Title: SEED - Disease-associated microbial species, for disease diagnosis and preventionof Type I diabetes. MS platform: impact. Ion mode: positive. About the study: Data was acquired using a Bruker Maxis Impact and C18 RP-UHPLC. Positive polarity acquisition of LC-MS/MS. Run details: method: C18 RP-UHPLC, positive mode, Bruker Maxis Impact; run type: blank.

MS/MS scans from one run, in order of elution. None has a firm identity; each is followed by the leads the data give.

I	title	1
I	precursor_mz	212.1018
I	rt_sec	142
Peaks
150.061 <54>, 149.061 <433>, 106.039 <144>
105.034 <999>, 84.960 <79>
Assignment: Ranked ion formulas (unconfirmed): C9H14N3O3+ (80% of fragment height).

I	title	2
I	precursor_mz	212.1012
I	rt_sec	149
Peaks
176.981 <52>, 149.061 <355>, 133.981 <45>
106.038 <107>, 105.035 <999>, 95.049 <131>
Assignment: Ranked ion formulas (unconfirmed): C9H14N3O3+ (84% of fragment height).

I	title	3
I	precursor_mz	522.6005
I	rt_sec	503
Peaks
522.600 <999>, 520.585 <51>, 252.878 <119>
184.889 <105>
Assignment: Likely inorganic or metal-containing ion. Confidence 0.80.

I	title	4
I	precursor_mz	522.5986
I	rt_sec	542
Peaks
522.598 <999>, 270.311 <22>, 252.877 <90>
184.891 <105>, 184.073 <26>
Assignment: Likely inorganic or metal-containing ion. This scan alone may not settle the call. Confidence 0.78.

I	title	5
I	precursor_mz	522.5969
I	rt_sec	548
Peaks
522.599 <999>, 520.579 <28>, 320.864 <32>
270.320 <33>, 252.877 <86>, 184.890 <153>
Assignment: Likely inorganic or metal-containing ion. Confidence 0.80.

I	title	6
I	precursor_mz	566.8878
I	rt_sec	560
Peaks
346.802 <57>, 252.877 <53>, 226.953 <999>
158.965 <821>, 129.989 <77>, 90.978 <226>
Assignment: Likely inorganic or metal-containing ion. Confidence 0.80.

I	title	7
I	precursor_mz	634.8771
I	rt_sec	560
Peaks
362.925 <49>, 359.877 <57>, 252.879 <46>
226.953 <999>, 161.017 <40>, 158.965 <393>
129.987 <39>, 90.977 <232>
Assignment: Likely inorganic or metal-containing ion. Confidence 0.80.

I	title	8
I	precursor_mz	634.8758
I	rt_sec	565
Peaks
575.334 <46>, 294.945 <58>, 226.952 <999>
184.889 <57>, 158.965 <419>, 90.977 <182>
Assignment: Likely inorganic or metal-containing ion. Confidence 0.80.

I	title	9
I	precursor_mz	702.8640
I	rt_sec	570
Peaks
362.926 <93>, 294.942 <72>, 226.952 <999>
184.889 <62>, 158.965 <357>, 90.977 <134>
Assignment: Probably not a sample metabolite as such: salt cluster ion, C7H14O21P2Na9+. This scan alone may not settle the call. Confidence 0.80.

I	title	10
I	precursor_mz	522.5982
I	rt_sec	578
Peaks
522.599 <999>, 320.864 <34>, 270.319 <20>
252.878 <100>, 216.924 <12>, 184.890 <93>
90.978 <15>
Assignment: Likely inorganic or metal-containing ion. Confidence 0.80.

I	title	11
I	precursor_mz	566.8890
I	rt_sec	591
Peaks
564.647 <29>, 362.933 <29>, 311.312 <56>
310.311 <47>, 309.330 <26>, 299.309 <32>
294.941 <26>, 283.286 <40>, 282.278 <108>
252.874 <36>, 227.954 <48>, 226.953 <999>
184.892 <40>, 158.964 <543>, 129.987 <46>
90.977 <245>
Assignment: Probably not a sample metabolite as such: salt cluster ion, C8O8F12Na5+. Confidence 0.82.

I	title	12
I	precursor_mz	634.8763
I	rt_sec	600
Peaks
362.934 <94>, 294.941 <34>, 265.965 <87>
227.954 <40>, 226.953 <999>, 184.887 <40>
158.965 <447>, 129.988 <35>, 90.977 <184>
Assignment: Likely inorganic or metal-containing ion. Confidence 0.80.

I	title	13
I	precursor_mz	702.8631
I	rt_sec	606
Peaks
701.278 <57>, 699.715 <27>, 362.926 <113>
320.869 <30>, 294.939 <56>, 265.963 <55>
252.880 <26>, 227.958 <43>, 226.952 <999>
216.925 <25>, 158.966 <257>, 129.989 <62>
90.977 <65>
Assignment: Probably not a sample metabolite as such: salt cluster ion, C7H14O21P2Na9+. Confidence 0.82.

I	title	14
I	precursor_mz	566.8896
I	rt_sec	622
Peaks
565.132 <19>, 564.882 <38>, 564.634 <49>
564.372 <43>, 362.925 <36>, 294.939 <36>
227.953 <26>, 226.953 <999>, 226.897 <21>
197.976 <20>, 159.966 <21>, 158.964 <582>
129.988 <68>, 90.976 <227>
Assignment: Likely inorganic or metal-containing ion. Confidence 0.80.

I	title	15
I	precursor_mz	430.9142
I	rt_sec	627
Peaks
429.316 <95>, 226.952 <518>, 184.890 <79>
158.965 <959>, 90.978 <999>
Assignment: Probably not a sample metabolite as such: salt cluster ion, C6H6O12Na7+. Confidence 0.84.

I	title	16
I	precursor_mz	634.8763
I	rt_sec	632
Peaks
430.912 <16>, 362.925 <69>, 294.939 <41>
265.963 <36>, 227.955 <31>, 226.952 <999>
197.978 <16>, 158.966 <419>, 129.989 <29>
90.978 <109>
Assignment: Likely inorganic or metal-containing ion. Confidence 0.80.

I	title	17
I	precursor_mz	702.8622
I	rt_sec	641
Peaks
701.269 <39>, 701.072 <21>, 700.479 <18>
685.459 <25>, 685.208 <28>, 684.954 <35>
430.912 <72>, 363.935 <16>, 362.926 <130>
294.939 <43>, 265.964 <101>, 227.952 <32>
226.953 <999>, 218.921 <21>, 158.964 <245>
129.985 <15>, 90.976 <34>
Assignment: Probably not a sample metabolite as such: salt cluster ion, C7H14O21P2Na9+. Confidence 0.82.

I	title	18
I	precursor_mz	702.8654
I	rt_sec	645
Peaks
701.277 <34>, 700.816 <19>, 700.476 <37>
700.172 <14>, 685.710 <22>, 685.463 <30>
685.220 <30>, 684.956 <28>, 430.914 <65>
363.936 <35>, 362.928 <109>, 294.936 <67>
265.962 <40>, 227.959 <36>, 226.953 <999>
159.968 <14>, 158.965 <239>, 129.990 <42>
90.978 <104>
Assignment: Probably not a sample metabolite as such: salt cluster ion, C7H14O21P2Na9+. This scan alone may not settle the call. Confidence 0.78.

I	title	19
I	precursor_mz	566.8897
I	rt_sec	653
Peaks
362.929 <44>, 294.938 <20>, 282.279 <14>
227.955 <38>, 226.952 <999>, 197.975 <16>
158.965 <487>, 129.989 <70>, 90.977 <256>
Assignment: Likely inorganic or metal-containing ion. Confidence 0.80.

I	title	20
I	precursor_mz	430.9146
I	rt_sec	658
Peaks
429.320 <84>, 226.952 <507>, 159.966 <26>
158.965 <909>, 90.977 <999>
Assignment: Likely inorganic or metal-containing ion. Confidence 0.80.

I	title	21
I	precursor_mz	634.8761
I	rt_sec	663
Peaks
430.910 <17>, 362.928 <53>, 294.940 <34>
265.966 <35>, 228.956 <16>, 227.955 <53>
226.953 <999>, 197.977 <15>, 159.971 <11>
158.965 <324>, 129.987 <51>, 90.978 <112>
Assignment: Likely inorganic or metal-containing ion. Confidence 0.80.

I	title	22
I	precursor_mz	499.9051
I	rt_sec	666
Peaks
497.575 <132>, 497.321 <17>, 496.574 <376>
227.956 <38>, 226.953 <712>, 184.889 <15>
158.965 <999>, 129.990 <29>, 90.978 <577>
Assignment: Likely inorganic or metal-containing ion. Confidence 0.80.
